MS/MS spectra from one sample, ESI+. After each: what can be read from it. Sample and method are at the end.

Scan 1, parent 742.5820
81.0698 77 C6H9+
83.0854 33 C6H11+
95.0854 77 C7H11+
105.0697 35 C8H9+
109.1010 70 C8H13+
119.0854 33 C9H11+
135.1167 34 C10H15+
145.1011 39 C11H13+
147.1167 36 C11H15+
159.1166 40 C12H15+
355.3355 41 C26H43+
365.3201 46 C27H41+
383.3301 36 C27H43O+
399.3249 100 C27H43O2+
-> Tentative composition C42H80NO9+. Confidence 0.53. Collision energy 27.5.

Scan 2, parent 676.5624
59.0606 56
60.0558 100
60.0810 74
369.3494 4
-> Formula candidates: C40H74N3O5+ (87% of fragment height). Assuming C40H74N3O5+: peaks explained: 60.0810 C3H10N+, 59.0606 C2H7N2+. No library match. Collision energy 27.5.

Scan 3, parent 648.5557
59.0606 16
60.0810 21
81.0697 16 C6H9+
95.0854 18 C7H11+
107.9666 79
109.1010 21 C8H13+
147.1166 18 C11H15+
159.1169 16 C12H15+
161.1324 20 C12H17+
195.0990 26
367.3353 37
369.3510 100 C27H45+
370.3543 15
563.4424 40
-> Tentative composition C40H74NO5+. Confidence 0.80. Collision energy 27.5.

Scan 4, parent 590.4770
57.0701 18 C4H9+
69.0698 23 C5H9+
71.0856 19 C5H11+
80.9478 18
81.0699 32 C6H9+
95.0853 40 C7H11+
97.1012 20 C7H13+
107.9667 80
109.1012 27 C8H13+
159.1169 23 C12H15+
223.1300 59
250.9040 23
365.3196 95
383.3303 100 C27H43O+
-> Tentative composition C36H64NO5+. Confidence 0.74. Collision energy 27.5.

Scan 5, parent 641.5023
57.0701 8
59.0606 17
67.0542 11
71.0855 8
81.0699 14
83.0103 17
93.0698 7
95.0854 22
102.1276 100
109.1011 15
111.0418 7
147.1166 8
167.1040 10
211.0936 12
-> Small ions: 147.1166 C11H15+, 109.1011 C8H13+, 102.1276 C6H16N+, 95.0854 C7H11+, 93.0698 C7H9+, 81.0699 C6H9+, 71.0855 C5H11+, 67.0542 C5H7+, 59.0606 C2H7N2+, 57.0701 C4H9+. No formula scored well. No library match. Collision energy 27.5.

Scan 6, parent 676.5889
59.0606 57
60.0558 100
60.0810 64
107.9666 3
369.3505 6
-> Small ions: 60.0810 C3H10N+, 59.0606 C2H7N2+. No formula scored well. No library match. Collision energy 27.5.

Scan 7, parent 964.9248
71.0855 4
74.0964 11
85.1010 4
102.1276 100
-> Small ions: 102.1276 C6H16N+, 74.0964 C4H12N+. No formula scored well. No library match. Collision energy 27.5.

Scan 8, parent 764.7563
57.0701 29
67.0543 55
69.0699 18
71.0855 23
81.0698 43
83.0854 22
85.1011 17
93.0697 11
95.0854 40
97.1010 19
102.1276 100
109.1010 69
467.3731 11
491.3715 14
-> Small ions: 109.1010 C8H13+, 102.1276 C6H16N+, 97.1010 C7H13+, 95.0854 C7H11+, 93.0697 C7H9+, 85.1011 C6H13+, 83.0854 C6H11+, 81.0698 C6H9+, 71.0855 C5H11+, 69.0699 C5H9+, 67.0543 C5H7+, 57.0701 C4H9+. No formula scored well. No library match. Collision energy 27.5.
